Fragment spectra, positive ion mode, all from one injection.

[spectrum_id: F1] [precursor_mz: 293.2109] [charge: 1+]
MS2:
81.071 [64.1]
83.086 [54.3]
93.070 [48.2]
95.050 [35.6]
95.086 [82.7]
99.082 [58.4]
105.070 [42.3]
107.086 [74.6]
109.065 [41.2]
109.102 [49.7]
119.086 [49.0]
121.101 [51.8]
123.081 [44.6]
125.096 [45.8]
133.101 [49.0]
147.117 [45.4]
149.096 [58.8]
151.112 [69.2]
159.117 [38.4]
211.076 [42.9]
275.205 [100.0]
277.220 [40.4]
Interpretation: By mass alone: 159.117 C12H15+, 147.117 C11H15+, 121.101 C9H13+, 119.086 C9H11+, 109.102 C8H13+, 109.065 C7H9O+, 107.086 C8H11+, 105.070 C8H9+, 95.086 C7H11+, 95.050 C6H7O+, 93.070 C7H9+, 83.086 C6H11+, 81.071 C6H9+. No formula scored well. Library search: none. tR 255 s.

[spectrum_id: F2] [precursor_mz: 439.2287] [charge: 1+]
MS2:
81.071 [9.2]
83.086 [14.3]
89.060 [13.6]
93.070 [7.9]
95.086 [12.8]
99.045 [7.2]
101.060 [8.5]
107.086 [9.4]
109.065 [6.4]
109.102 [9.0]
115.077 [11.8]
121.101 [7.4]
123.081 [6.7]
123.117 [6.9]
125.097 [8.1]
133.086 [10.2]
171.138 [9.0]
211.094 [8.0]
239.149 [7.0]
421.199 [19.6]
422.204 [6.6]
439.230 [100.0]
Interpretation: By mass alone: 123.117 C9H15+, 121.101 C9H13+, 109.102 C8H13+, 109.065 C7H9O+, 107.086 C8H11+, 101.060 C5H9O2+, 99.045 C5H7O2+, 95.086 C7H11+, 93.070 C7H9+, 89.060 C4H9O2+, 83.086 C6H11+, 81.071 C6H9+. No formula scored well. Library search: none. tR 258 s.

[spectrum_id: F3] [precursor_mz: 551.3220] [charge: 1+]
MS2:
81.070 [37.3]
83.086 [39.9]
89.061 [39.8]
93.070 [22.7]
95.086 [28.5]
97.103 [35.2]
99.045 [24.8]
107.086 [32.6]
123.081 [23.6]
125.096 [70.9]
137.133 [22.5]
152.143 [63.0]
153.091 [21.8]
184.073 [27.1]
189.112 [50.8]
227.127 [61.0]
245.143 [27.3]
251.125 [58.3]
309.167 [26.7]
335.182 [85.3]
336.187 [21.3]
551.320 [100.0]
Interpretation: By mass alone: 152.143 C10H18N+, 137.133 C10H17+, 107.086 C8H11+, 99.045 C5H7O2+, 95.086 C7H11+, 93.070 C7H9+, 83.086 C6H11+, 81.070 C6H9+. No formula scored well. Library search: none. tR 259 s.

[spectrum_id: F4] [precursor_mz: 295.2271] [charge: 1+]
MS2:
81.071 [45.9] <C6H9+>
83.086 [22.2] <C6H11+>
93.070 [37.7] <C7H9+>
95.086 [58.2] <C7H11+>
99.045 [20.7] <C5H7O2+>
99.081 [24.0] <C6H11O+>
107.050 [21.0] <C7H7O+>
107.086 [54.2] <C8H11+>
109.102 [36.1] <C8H13+>
119.086 [22.4] <C9H11+>
121.101 [60.5] <C9H13+>
123.081 [26.9]
125.096 [36.0]
133.065 [23.3] <C9H9O+>
133.101 [21.5]
135.117 [34.5] <C10H15+>
137.096 [20.3] <C9H13O+>
149.132 [20.9] <C11H17+>
177.164 [52.0] <C13H21+>
209.117 [38.6] <C12H17O3+ (loss of C6H14)>
211.075 [100.0]
277.221 [43.8]
Interpretation: Likely formula C18H30O3 ([M+H]+, ion C18H31O3+). tR 261 s.

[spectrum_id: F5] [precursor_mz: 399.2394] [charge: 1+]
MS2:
81.071 [6.8] <C6H9+>
83.086 [10.9] <C6H11+>
93.070 [4.2] <C7H9+>
95.086 [6.5] <C7H11+>
97.102 [19.3] <C7H13+>
99.044 [4.0]
107.086 [8.1] <C8H11+>
109.102 [30.2] <C8H13+>
111.081 [4.9] <C7H11O+>
119.086 [4.4] <C9H11+>
125.096 [24.4]
155.107 [4.0]
173.117 [7.7] <C9H17O3+>
185.096 [100.0] <C13H13O+>
186.099 [16.5]
187.113 [6.6] <C13H15O+>
189.112 [17.4] <C9H17O4+>
199.112 [5.4] <C14H15O+>
227.127 [13.8] <C12H19O4+>
239.179 [3.9]
281.190 [12.9] <C20H25O+>
399.239 [25.3] <C21H35O7+ precursor>
Interpretation: Tentative composition C21H35O7+. This scan alone may not settle the call. tR 261 s.

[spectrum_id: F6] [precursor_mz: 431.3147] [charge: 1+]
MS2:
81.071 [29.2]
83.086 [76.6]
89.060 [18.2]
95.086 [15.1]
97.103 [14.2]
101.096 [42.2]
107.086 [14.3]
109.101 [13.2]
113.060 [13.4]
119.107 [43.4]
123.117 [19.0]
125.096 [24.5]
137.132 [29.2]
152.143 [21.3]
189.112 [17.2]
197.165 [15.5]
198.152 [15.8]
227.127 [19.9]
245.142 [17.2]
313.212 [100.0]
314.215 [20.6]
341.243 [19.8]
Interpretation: By mass alone: 152.143 C10H18N+, 137.132 C10H17+, 123.117 C9H15+, 119.107 C6H15O2+, 113.060 C6H9O2+, 109.101 C8H13+, 107.086 C8H11+, 101.096 C6H13O+, 95.086 C7H11+, 89.060 C4H9O2+, 83.086 C6H11+, 81.071 C6H9+. No formula scored well. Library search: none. tR 262 s.

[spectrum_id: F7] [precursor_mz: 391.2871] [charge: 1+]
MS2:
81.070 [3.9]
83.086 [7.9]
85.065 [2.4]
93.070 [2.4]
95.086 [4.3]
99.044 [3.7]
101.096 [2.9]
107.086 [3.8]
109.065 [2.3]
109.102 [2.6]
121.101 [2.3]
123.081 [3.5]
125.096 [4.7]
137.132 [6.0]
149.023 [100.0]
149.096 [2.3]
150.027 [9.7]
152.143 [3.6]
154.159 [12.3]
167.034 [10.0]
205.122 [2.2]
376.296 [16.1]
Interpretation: By mass alone: 154.159 C10H20N+, 137.132 C10H17+, 83.086 C6H11+. Candidate ion formulas, none certain: C21H43O4S+ (score 0.09, explains 76%). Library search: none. tR 264 s.

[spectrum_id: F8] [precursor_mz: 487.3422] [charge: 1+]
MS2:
81.071 [24.0] <C6H9+>
83.086 [100.0] <C6H11+>
89.060 [15.1]
93.070 [10.5] <C7H9+>
95.086 [20.9] <C7H11+>
101.097 [91.2] <C6H13O+>
107.086 [15.5] <C8H11+>
109.102 [9.3] <C8H13+>
119.107 [14.1] <C6H15O2+>
121.103 [10.0]
123.117 [83.5] <C9H15+>
125.096 [13.0]
133.086 [9.3]
137.133 [37.5] <C10H17+>
163.097 [33.8] <C7H15O4+>
180.138 [11.0]
182.154 [17.9]
206.103 [15.6]
225.160 [23.4]
263.185 [42.3] <C13H27O5+>
306.191 [44.7]
487.340 [15.0] <C30H47O5+ precursor>
Interpretation: Tentative composition C30H47O5+. This scan alone may not settle the call. tR 281 s.

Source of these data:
Source given for the study: environmental samples
Mass spectrometer: Q Exactive
Study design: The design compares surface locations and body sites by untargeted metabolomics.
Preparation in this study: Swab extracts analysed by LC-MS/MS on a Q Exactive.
Sample metadata: material: car surface swab; area: back
Title: MS Human habitat Group 3
